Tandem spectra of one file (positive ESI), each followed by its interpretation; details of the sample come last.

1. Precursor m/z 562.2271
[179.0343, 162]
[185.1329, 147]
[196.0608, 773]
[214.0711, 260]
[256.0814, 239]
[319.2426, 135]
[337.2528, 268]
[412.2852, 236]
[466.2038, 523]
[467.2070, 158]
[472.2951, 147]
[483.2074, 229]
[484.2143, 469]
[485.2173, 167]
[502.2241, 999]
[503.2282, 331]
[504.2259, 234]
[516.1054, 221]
Best ion formula, uncertain: C28H36NO11+. Observed at 9.3 min.

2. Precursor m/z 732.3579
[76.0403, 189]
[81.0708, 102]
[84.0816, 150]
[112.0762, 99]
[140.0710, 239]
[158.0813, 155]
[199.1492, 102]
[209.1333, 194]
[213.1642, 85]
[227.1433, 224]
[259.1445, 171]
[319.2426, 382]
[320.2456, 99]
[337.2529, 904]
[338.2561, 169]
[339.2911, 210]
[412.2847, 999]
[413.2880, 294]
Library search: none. Formula: undetermined. By mass alone: 140.0710 C7H10NO2+, 112.0762 C6H10NO+, 84.0816 C5H10N+, 81.0708 C6H9+. Observed at 9.3 min.

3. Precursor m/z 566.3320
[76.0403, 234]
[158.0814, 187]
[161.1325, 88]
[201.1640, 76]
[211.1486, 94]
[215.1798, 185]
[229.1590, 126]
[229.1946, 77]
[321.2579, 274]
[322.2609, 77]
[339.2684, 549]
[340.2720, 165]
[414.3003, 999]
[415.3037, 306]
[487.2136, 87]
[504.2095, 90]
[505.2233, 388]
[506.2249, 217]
Likely formula C30H47NO9 ([M+H]+, ion C30H48NO9+). (p = 0.76). Observed at 9.2 min.
Peak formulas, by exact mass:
- m/z 414.3003 C26H40NO3+ (C4H8O6 lost)
- m/z 339.2684 C24H35O+
- m/z 321.2579 C24H33+
- m/z 229.1590 C16H21O+
- m/z 215.1798 C16H23+
- m/z 211.1486 C16H19+
- m/z 201.1640 C15H21+
- m/z 161.1325 C12H17+
- m/z 158.0814 C7H12NO3+
- m/z 76.0403 C2H6NO2+

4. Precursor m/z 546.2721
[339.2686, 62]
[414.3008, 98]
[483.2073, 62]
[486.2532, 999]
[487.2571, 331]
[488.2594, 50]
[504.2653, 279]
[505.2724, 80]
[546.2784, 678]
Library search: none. Formula: undetermined. Mass differences fit C2H2O to 504.2653, C2H4O2 to 486.2532. Observed at 9.2 min.

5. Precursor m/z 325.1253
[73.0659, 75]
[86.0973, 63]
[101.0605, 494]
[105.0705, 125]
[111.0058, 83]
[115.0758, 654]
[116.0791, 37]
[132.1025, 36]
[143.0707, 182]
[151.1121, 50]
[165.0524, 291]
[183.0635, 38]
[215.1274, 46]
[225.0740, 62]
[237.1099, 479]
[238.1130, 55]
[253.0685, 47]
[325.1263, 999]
Likely formula C14H22O7 ([M+Na]+, ion C14H22NaO7+). (p = 0.86). Observed at 9.3 min.
Peak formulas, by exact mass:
- m/z 325.1263 precursor
- m/z 253.0685 C10H14NaO6+ (C4H8O lost)
- m/z 237.1099 C11H18NaO4+ (C3H4O3 lost)
- m/z 225.0740 C9H14NaO5+ (C5H8O2 lost)
- m/z 183.0635 C7H12NaO4+ (C7H10O3 lost)
- m/z 165.0524 C7H10NaO3+ (C7H12O4 lost)
- m/z 151.1121 C10H15O+ (C4H7NaO6 lost)
- m/z 115.0758 C6H11O2+
- m/z 111.0058 C3H4NaO3+
- m/z 105.0705 C8H9+
- m/z 101.0605 C5H9O2+
- m/z 73.0659 C4H9O+

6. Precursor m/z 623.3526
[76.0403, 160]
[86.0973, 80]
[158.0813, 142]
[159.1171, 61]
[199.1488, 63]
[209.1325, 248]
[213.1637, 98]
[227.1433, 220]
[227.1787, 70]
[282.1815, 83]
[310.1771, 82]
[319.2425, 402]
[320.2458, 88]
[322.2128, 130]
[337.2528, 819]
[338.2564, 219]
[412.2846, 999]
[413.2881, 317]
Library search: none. Formula: undetermined. By mass alone: 159.1171 C12H15+, 86.0973 C5H12N+. Observed at 9.2 min.

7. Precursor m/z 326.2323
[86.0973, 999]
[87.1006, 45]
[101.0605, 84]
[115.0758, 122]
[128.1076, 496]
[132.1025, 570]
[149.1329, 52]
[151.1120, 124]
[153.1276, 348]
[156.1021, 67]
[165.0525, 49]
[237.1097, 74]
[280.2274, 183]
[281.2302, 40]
[M+H]+ of C18H31NO4; probably N-<9,10-dihydrojasmonoyl>-(S)-isoleucine, CCCCCC1C(=O)CCC1CC(=O)NC(C(=O)O)C(C)CC or a near isomer. Class: Carboxylic acids and derivatives. (p = 0.71). Observed at 9.4 min.
Peak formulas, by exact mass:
- m/z 280.2274 C17H30NO2+ (CH2O2 lost)
- m/z 156.1021 C8H14NO2+ (C10H18O2 lost)
- m/z 153.1276 C10H17O+ (C8H15NO3 lost)
- m/z 151.1120 C10H15O+ (C8H17NO3 lost)
- m/z 149.1329 C11H17+ (C7H15NO4 lost)
- m/z 132.1025 C6H14NO2+ (C12H18O2 lost)
- m/z 128.1076 C7H14NO+ (C11H18O3 lost)
- m/z 115.0758 C6H11O2+
- m/z 101.0605 C5H9O2+
- m/z 86.0973 C5H12N+
Ranked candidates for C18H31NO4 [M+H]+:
- 0.71 N-<9,10-dihydrojasmonoyl>-(S)-isoleucine, CCCCCC1C(=O)CCC1CC(=O)NC(C(=O)O)C(C)CC
- 0.29 something else

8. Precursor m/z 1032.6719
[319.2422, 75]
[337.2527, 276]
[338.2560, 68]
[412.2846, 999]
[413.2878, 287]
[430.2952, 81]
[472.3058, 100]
Likely formula C28H45NO7 ([2M+NH4]+, ion C56H94N3O14+). Class: Steroids and steroid derivatives. This ion alone may not settle the call. (p = 0.85). Observed at 9.2 min.
Peak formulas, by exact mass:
- m/z 472.3058 C28H42NO5+
- m/z 430.2952 C26H40NO4+
- m/z 412.2846 C26H38NO3+
- m/z 319.2422 C24H31+

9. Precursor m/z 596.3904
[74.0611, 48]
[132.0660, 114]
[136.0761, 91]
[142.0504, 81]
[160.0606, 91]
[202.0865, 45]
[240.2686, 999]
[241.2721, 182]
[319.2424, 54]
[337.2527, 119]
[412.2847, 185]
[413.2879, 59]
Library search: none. Candidate ion formulas, none certain: C31H54N3O8+ (score 0.24, explains 79%). By mass alone: 142.0504 C6H8NO3+, 136.0761 C8H10NO+, 132.0660 C5H10NO3+. Observed at 9.2 min.

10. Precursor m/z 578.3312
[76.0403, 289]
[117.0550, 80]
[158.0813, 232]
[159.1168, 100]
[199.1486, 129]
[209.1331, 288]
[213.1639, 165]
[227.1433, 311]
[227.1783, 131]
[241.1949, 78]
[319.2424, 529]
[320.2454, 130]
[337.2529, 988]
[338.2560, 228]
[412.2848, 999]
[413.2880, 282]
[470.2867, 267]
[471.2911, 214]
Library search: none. Formula: undetermined. By mass alone: 159.1168 C12H15+, 117.0550 C5H9O3+. Observed at 9.2 min.

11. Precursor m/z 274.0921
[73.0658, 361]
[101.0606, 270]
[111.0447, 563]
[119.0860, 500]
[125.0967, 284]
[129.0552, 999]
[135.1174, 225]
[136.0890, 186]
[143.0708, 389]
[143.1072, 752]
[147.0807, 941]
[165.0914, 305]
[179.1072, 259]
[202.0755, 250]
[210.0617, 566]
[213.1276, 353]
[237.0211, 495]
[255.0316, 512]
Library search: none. Candidate ion formulas, none certain: C11H16NO7+ (score 0.48, explains 65%). By mass alone: 143.1072 C8H15O2+, 129.0552 C6H9O3+, 119.0860 C9H11+, 111.0447 C6H7O2+, 101.0606 C5H9O2+. Observed at 9.2 min.

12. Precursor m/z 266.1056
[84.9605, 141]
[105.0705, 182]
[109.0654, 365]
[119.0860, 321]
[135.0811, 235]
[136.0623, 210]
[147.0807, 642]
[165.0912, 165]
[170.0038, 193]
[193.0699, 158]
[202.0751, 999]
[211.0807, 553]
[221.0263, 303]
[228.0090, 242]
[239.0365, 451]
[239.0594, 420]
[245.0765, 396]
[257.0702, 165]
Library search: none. Formula: undetermined. By mass alone: 135.0811 C9H11O+, 119.0860 C9H11+, 109.0654 C7H9O+, 105.0705 C8H9+. Observed at 9.2 min.

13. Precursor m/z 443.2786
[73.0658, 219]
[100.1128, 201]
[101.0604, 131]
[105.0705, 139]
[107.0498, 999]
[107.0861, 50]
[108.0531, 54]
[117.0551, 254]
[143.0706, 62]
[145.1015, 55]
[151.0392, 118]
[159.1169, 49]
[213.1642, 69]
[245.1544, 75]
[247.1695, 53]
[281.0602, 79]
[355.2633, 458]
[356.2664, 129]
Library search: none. Formula: undetermined. By mass alone: 145.1015 C11H13+, 117.0551 C5H9O3+, 107.0861 C8H11+, 107.0498 C7H7O+, 105.0705 C8H9+, 101.0604 C5H9O2+, 100.1128 C6H14N+. Observed at 9.2 min.

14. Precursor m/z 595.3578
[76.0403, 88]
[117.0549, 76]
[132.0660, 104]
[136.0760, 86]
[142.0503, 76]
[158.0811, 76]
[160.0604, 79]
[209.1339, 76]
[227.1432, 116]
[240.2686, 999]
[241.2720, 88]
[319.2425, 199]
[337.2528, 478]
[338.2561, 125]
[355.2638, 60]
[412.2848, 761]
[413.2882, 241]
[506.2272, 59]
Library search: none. Candidate ion formulas, none certain: C31H51N2O9+ (score 0.24, explains 89%). By mass alone: 142.0503 C6H8NO3+, 136.0760 C8H10NO+, 132.0660 C5H10NO3+, 117.0549 C5H9O3+. Observed at 9.3 min.

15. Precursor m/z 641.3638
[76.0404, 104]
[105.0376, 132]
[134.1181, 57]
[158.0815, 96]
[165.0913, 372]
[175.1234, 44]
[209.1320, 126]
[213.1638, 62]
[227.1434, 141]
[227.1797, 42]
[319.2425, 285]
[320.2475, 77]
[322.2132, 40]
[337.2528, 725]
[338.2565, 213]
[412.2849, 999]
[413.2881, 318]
Best ion formula, uncertain: C32H53N2O11+. This ion alone may not settle the call. (p = 0.80). Observed at 9.3 min.
Peak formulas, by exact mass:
- m/z 412.2849 C26H38NO3+
- m/z 337.2528 C24H33O+
- m/z 319.2425 C24H31+
- m/z 227.1797 C17H23+
- m/z 227.1434 C16H19O+
- m/z 213.1638 C16H21+
- m/z 175.1234 C11H15N2+
- m/z 165.0913 C10H13O2+
- m/z 158.0815 C7H12NO3+
- m/z 134.1181 C6H16NO2+
- m/z 76.0404 C2H6NO2+

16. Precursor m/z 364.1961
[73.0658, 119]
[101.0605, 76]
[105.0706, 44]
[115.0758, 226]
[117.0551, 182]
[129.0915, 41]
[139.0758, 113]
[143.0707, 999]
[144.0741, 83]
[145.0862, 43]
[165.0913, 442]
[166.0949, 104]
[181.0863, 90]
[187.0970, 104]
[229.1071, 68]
Likely formula C16H26O8 ([M+NH4]+, ion C16H30NO8+). (p = 0.89). Observed at 9.3 min.
Peak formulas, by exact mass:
- m/z 229.1071 C11H17O5+ (C5H13NO3 lost)
- m/z 187.0970 C9H15O4+ (C7H15NO4 lost)
- m/z 181.0863 C10H13O3+ (C6H17NO5 lost)
- m/z 165.0913 C10H13O2+ (C6H17NO6 lost)
- m/z 145.0862 C7H13O3+
- m/z 139.0758 C8H11O2+
- m/z 129.0915 C7H13O2+
- m/z 117.0551 C5H9O3+
- m/z 115.0758 C6H11O2+
- m/z 105.0706 C8H9+
- m/z 101.0605 C5H9O2+
- m/z 73.0658 C4H9O+

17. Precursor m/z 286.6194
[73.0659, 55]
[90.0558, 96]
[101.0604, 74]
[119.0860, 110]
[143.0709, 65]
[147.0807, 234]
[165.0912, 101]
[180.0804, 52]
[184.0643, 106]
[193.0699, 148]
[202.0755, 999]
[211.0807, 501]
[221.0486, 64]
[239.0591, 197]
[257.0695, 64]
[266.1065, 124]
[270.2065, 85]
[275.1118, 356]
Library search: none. Formula: undetermined. Observed at 9.2 min.

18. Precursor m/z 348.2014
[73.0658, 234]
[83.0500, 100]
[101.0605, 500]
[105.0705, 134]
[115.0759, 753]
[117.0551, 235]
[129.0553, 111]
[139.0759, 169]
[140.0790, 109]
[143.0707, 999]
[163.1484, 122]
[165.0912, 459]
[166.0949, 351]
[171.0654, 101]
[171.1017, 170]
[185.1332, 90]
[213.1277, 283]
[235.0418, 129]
Likely formula C16H26O7 ([M+NH4]+, ion C16H30NO7+). (p = 0.70). Observed at 9.3 min.
Peak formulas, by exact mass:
- m/z 213.1277 C15H17O+ (CH13NO6 lost)
- m/z 185.1332 C14H17+ (C2H13NO7 lost)
- m/z 171.1017 C9H15O3+ (C7H15NO4 lost)
- m/z 171.0654 C8H11O4+ (C8H19NO3 lost)
- m/z 165.0912 C10H13O2+ (C6H17NO5 lost)
- m/z 163.1484 C12H19+ (C4H11NO7 lost)
- m/z 139.0759 C8H11O2+
- m/z 129.0553 C6H9O3+
- m/z 117.0551 C5H9O3+
- m/z 115.0759 C6H11O2+
- m/z 105.0705 C8H9+
- m/z 101.0605 C5H9O2+
- m/z 83.0500 C5H7O+
- m/z 73.0658 C4H9O+
Ranked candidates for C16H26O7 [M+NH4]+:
- 0.07 O=C(O)CCCCCCCC(=O)OC(=O)CCCCCC(=O)O (in silico)
- 0.03 CCC(C)(CC(=O)O)CC(=O)OC(=O)CC(C)(CC)CC(=O)O
- 0.90 something else

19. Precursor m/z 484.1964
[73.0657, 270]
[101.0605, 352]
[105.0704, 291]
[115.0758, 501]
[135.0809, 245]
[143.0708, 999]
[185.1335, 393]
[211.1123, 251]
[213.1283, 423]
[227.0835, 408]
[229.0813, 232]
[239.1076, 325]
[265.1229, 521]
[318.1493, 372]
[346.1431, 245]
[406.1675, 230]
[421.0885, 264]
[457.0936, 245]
Likely formula C26H29NO8 ([M+H]+, ion C26H30NO8+). A better scan would help confirm this. (p = 0.79). Observed at 9.4 min.
Peak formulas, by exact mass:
- m/z 406.1675 C24H24NO5+ (C2H6O3 lost)
- m/z 346.1431 C19H22O6+•
- m/z 318.1493 C21H20NO2+ (C5H10O6 lost)
- m/z 265.1229 C18H17O2+
- m/z 239.1076 C16H15O2+
- m/z 213.1283 C15H17O+
- m/z 211.1123 C15H15O+
- m/z 185.1335 C14H17+
- m/z 135.0809 C9H11O+
- m/z 115.0758 C6H11O2+
- m/z 105.0704 C8H9+
- m/z 101.0605 C5H9O2+
- m/z 73.0657 C4H9O+

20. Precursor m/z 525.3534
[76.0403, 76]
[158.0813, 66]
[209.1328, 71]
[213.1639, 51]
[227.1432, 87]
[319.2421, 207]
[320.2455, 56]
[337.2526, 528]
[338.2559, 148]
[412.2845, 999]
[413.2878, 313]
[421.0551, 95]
Likely formula C28H45NO7 ([M+NH4]+, ion C28H49N2O7+). Observed at 9.2 min.

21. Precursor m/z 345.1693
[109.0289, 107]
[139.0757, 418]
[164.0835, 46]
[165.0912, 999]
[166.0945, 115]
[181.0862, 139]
Likely formula C20H24O5 ([M+H]+, ion C20H25O5+). (p = 0.86). Observed at 9.2 min.
Peak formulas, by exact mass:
- m/z 181.0862 C10H13O3+ (C10H12O2 lost)
- m/z 165.0912 C10H13O2+ (C10H12O3 lost)
- m/z 139.0757 C8H11O2+
- m/z 109.0289 C6H5O2+

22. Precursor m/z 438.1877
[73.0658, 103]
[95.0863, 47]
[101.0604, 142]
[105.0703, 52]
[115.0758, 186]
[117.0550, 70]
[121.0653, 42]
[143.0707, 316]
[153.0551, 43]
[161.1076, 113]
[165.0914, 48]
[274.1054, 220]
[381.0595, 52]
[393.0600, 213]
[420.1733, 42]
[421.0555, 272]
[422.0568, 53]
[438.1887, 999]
Likely formula C23H29NO6 ([M+Na]+, ion C23H29NNaO6+). A better scan would help confirm this. (p = 0.78). Observed at 9.3 min.
Peak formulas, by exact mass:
- m/z 438.1887 precursor
- m/z 274.1054 C13H17NNaO4+ (C10H12O2 lost)
- m/z 165.0914 C10H13O2+
- m/z 153.0551 C8H9O3+
- m/z 121.0653 C8H9O+
- m/z 117.0550 C5H9O3+
- m/z 115.0758 C6H11O2+
- m/z 105.0703 C8H9+
- m/z 101.0604 C5H9O2+
- m/z 95.0863 C7H11+
- m/z 73.0658 C4H9O+
Ranked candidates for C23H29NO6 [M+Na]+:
- 0.10 CC=C(C=C(C)C=C(C)C=CC=C(C)C(=O)C1C(=O)NC2(O)CCOC12)C(=O)OC
- 0.90 something else

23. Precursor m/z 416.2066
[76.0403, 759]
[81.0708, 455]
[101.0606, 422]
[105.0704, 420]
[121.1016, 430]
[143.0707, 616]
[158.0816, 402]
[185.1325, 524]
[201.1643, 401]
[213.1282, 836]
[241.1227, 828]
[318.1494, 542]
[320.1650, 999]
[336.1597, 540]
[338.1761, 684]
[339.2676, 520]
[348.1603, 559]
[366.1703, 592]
[M+H]+ of C23H29NO6; best candidate, uncertain: CC=C(C=C(C)C=C(C)C=CC=C(C)C(=O)C1C(=O)NC2(O)CCOC12)C(=O)OC. (p = 0.62). Observed at 9.3 min.
Peak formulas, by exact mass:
- m/z 366.1703 C22H24NO4+ (CH6O2 lost)
- m/z 348.1603 C22H22NO3+ (CH8O3 lost)
- m/z 338.1761 C21H24NO3+ (C2H6O3 lost)
- m/z 336.1597 C21H22NO3+ (C2H8O3 lost)
- m/z 320.1650 C21H22NO2+ (C2H8O4 lost)
- m/z 318.1494 C21H20NO2+ (C2H10O4 lost)
- m/z 241.1227 C16H17O2+ (C7H13NO4 lost)
- m/z 213.1282 C15H17O+
- m/z 201.1643 C15H21+
- m/z 185.1325 C14H17+
- m/z 158.0816 C7H12NO3+
- m/z 121.1016 C9H13+
- m/z 105.0704 C8H9+
- m/z 101.0606 C5H9O2+
- m/z 81.0708 C6H9+
- m/z 76.0403 C2H6NO2+
Ranked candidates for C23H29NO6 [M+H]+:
- 0.62 CC=C(C=C(C)C=C(C)C=CC=C(C)C(=O)C1C(=O)NC2(O)CCOC12)C(=O)OC
- 0.38 something else

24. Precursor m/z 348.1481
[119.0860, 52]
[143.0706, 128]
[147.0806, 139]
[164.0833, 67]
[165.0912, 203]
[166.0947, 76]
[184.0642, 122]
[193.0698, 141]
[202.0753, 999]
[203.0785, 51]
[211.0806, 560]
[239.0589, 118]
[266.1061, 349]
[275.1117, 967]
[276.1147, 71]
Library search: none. Formula: undetermined. By mass alone: 119.0860 C9H11+. Observed at 9.2 min.

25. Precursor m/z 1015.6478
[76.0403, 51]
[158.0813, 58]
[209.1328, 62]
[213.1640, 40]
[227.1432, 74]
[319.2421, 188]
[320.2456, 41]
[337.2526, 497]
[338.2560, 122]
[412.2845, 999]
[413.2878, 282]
Best ion formula, uncertain: C56H91N2O14+. Class: Steroids and steroid derivatives. (p = 0.82). Observed at 9.2 min.
Peak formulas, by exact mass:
- m/z 412.2845 C26H38NO3+
- m/z 337.2526 C24H33O+
- m/z 319.2421 C24H31+
- m/z 227.1432 C16H19O+
- m/z 213.1640 C16H21+
- m/z 209.1328 C16H17+
- m/z 158.0813 C7H12NO3+
- m/z 76.0403 C2H6NO2+
Ranked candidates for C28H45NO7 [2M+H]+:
- 0.07 CC(=O)OC1CCC2(C)C(C1)CC(O)C1C2CC(O)C2(C)C(C(C)CCC(=O)NCC(=O)O)CCC12 (in silico)
- 0.05 CC(=O)OC1CC2CC(O)CCC2(C)C2CC(O)C3(C)C(C(C)CCC(=O)NCC(=O)O)CCC3C12 (in silico)
- 0.03 CC(=O)OC1CC2C(C(O)CC3CC(O)CCC32C)C2CCC(C(C)CCC(=O)NCC(=O)O)C12C (in silico)
- 0.85 something else

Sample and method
Species: Fusarium fujikuroi
Instrument: Q Exactive
Sample metadata: medium: high-nitrogen ICI medium (60 mM NH4NO3); material: culture extract; treatment: conditioned medium of R. solanacearum GMI1000 (ralsolamycin producer)
Study: Fusarium
